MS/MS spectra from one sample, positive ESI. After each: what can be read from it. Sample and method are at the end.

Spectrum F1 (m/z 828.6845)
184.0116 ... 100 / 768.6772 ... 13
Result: Tentative composition C48H95NO7P+. A better scan would help confirm this. Retention 24.1 min.

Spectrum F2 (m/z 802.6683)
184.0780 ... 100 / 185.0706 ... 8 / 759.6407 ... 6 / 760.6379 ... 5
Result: Composition C46H93NO7P+; not identified further. A better scan would help confirm this. Retention 24.1 min.

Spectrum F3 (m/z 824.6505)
146.9821 ... 74 C2H5NaO4P+ / 184.0737 ... 7 / 619.6035 ... 50 / 640.6013 ... 15 C41H79NNaO2+ (C5H13O5P lost) / 641.5894 ... 32 C43H77O3+ (C3H15NNaO4P lost)
764.5899 ... 6 / 765.5787 ... 100 C43H83NaO7P+ (C3H9N lost) / 824.6529 ... 11 C46H92NNaO7P+ precursor
Result: Tentative composition C46H92NNaO7P+. Likely class: Glycerophospholipids. Confidence 0.64. Retention 24.1 min.

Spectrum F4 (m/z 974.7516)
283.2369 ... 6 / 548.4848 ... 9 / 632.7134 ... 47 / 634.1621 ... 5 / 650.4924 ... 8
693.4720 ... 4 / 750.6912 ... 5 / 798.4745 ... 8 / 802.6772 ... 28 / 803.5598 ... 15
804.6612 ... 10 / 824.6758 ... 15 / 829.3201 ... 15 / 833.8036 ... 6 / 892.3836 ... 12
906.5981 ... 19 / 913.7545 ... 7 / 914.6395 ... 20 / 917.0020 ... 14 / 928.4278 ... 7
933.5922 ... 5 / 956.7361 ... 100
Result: Tentative composition C54H104NO13+. Retention 24.2 min.

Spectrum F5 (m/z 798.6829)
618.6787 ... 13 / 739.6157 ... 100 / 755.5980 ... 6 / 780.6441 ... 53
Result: Tentative composition C47H92NO8+. A better scan would help confirm this. Retention 24.2 min.

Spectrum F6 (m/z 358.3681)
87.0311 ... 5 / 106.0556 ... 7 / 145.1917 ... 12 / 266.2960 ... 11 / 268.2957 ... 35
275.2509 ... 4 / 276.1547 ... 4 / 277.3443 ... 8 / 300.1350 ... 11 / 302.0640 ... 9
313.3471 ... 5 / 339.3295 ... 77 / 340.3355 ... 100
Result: Composition C22H48NO2+; not identified further. Retention 24.3 min.

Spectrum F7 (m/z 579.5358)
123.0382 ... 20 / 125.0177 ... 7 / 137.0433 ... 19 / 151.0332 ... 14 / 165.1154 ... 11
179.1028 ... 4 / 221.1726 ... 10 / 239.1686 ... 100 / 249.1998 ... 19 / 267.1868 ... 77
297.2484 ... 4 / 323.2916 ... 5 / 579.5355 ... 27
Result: Composition C37H71O4+; not identified further. A better scan would help confirm this. Some main peaks are unassigned, so the spectrum may be mixed. Retention 24.3 min.

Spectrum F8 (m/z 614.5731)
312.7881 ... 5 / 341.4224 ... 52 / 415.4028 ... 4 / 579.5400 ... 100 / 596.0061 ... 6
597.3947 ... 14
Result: Tentative composition C37H76NO5+. Retention 24.4 min.

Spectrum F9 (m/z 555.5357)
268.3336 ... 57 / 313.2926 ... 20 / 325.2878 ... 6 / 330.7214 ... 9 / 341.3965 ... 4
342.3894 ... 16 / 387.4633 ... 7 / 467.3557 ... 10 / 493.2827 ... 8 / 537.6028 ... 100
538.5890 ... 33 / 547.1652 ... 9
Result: Tentative composition C35H71O4+. This ion alone may not settle the call. Some main peaks are unassigned, so the spectrum may be mixed. Retention 24.4 min.

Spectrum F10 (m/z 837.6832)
146.9822 ... 14 C2H5NaO4P+ / 654.6176 ... 100 / 778.6105 ... 48 C44H86NNaO6P+ (C3H9N lost) / 837.6835 ... 5 C47H95N2NaO6P+ precursor
Result: Probably SM 42:1;O2, C47H95N2O6P, as [M+Na]+. Confidence 0.83. Retention 24.4 min.

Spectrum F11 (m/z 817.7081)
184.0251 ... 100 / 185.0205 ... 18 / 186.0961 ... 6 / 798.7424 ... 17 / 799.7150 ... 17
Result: Tentative composition C47H96N2O6P+. What was isolated is the M+2 isotope of that ion. Retention 24.4 min.

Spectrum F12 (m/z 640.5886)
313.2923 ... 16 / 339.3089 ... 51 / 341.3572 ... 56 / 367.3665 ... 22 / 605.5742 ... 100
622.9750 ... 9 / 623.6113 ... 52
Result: Tentatively the lipid Cer 39:1;O4 (C39H77NO5, [M+H]+). Some main peaks are unassigned, so the spectrum may be mixed. Retention 24.4 min.

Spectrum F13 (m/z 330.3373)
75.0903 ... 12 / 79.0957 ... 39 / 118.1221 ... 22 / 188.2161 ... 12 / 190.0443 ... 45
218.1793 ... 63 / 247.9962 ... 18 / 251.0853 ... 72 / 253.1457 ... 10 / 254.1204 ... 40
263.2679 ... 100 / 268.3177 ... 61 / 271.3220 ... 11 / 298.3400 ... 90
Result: Tentative composition C20H44NO2+. Some main peaks are unassigned, so the spectrum may be mixed. Retention 24.5 min.

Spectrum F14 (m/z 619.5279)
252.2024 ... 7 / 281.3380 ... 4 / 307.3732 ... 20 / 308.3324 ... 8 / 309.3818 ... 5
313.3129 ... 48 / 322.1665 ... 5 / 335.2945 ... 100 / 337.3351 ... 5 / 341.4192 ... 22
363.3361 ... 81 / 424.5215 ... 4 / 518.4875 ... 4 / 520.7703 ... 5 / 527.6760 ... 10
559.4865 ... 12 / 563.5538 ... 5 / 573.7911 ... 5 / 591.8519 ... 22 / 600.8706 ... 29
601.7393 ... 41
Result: Tentative composition C37H72NaO5+. This ion alone may not settle the call. Retention 24.5 min.

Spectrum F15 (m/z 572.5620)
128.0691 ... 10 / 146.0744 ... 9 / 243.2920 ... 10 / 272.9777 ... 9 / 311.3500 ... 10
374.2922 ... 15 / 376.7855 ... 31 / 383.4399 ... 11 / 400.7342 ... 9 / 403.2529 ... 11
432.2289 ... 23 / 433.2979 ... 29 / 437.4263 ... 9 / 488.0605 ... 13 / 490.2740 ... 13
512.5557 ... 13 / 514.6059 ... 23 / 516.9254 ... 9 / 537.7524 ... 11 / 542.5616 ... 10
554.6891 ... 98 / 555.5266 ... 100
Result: Tentative composition C35H74NO4+. A better scan would help confirm this. Retention 24.5 min.

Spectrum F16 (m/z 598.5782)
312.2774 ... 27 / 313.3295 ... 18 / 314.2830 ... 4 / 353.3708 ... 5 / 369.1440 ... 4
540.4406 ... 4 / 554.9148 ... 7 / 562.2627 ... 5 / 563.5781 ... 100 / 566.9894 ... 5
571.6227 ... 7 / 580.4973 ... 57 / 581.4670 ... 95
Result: Tentative composition C37H76NO4+. A better scan would help confirm this. Some main peaks are unassigned, so the spectrum may be mixed. Retention 24.5 min.

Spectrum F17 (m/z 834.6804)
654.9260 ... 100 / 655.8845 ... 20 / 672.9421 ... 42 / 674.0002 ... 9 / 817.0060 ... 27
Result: Composition C48H93NNaO8+; not identified further. This ion alone may not settle the call. Retention 24.6 min.

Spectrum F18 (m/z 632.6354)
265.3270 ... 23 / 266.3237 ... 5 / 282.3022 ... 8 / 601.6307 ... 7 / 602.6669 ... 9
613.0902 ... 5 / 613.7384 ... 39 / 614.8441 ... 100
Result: Composition C42H82NO2+; not identified further. A better scan would help confirm this. Some main peaks are unassigned, so the spectrum may be mixed. Retention 24.6 min.

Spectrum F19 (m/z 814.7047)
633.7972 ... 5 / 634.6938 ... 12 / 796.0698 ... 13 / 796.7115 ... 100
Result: Composition C48H94NO8+; not identified further. What was isolated is the M+2 isotope of that ion. Retention 24.6 min.

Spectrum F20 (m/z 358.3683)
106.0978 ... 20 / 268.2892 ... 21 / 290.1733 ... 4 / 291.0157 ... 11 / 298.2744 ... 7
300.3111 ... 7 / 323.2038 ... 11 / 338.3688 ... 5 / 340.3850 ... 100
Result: Tentative composition C22H48NO2+. Retention 24.7 min.

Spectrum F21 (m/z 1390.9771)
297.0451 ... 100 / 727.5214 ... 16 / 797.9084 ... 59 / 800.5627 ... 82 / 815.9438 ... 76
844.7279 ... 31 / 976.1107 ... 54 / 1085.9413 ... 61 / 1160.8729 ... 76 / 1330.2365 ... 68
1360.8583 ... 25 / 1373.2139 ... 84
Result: Tentative composition C75H142NO17P2+. A better scan would help confirm this. Retention 24.7 min.

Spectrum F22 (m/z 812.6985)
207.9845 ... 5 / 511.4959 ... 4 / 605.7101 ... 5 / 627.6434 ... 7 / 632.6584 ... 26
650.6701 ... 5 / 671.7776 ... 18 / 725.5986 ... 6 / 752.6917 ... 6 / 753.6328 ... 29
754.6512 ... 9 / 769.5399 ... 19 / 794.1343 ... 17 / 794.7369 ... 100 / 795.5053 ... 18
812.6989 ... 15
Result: Tentative composition C48H94NO8+. A better scan would help confirm this. Some main peaks are unassigned, so the spectrum may be mixed. Retention 24.7 min.

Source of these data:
Species: Homo sapiens
Acquired on: LTQ Orbitrap Velos
Strain: HEK293T
Material: cells
Treatment: viral protein orf10 plasmid
Time: 48 h
Title: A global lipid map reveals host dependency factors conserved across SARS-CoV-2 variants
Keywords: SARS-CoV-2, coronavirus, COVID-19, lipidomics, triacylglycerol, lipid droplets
